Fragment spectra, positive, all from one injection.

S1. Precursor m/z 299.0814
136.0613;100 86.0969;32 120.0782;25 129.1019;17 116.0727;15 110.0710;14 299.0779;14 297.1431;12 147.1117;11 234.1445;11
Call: By mass alone: 86.0969 C5H12N+. Often a marker: 86.0969 (leucine or isoleucine immonium); isomers are possible. No confident formula. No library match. Retention time: 1.8 min.

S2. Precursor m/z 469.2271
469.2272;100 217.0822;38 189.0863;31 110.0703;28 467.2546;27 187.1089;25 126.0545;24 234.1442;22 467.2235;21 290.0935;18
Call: By mass alone: 110.0703 C5H8N3+. Often a marker: 110.0703 (histidine immonium); isomers are possible. No confident formula. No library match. Retention time: 1.8 min.

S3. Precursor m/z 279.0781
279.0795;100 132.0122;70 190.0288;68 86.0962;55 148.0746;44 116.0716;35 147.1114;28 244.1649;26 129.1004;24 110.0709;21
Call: No confident formula. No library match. Retention time: 2.0 min.

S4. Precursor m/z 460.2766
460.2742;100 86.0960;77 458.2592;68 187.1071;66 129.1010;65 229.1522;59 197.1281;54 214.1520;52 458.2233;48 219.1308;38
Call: Likely formula C20H37N5O7 ([M+H]+, ion C20H38N5O7+). This scan alone may not settle the call. Retention time: 2.2 min.
Peak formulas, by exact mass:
  86.0960: C5H12N+
  129.1010: C6H13N2O+
  187.1071: C8H15N2O3+
  197.1281: C10H17N2O2+
  460.2742: C20H38N5O7+ (precursor)

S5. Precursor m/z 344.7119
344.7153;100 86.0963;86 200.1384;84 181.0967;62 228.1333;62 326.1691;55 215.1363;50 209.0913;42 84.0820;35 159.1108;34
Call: By mass alone: 86.0963 C5H12N+. Often a marker: 86.0963 (leucine or isoleucine immonium); isomers are possible. No confident formula. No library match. Retention time: 2.2 min.

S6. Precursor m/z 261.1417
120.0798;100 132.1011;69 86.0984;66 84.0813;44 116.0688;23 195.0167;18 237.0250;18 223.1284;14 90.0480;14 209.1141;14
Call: Ion formula probably C11H21N2O5+. This scan alone may not settle the call. Retention time: 2.3 min.
Peak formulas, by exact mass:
  84.0813: C5H10N+
  116.0688: C5H10NO2+
  120.0798: C8H10N+
  132.1011: C6H14NO2+
  223.1284: C8H19N2O5+

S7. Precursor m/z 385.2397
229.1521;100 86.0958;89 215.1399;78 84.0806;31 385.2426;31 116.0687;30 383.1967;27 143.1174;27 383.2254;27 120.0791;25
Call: By mass alone: 86.0958 C5H12N+, 84.0806 C5H10N+. Often a marker: 86.0958 (leucine or isoleucine immonium), 84.0806 (lysine or pipecolate immonium); isomers are possible. No confident formula. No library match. Retention time: 2.5 min.

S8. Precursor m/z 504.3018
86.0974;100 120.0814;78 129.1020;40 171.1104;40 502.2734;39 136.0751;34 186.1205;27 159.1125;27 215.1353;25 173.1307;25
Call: By mass alone: 129.1020 C6H13N2O+. No confident formula. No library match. Retention time: 2.7 min.

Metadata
Sample origin: Mus musculus
Instrument: maXis
Preparation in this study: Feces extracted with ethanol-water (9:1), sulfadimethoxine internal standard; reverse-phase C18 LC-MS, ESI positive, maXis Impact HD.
Time: 6 months
Antibiotics: none
Genotype: wild type
Method: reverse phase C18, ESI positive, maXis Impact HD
Extract: ethanol-water (9:1)
Health: NASH, obesity
Strain: C57Bl/6
Treatment: high-fat diet
Material: feces
Title: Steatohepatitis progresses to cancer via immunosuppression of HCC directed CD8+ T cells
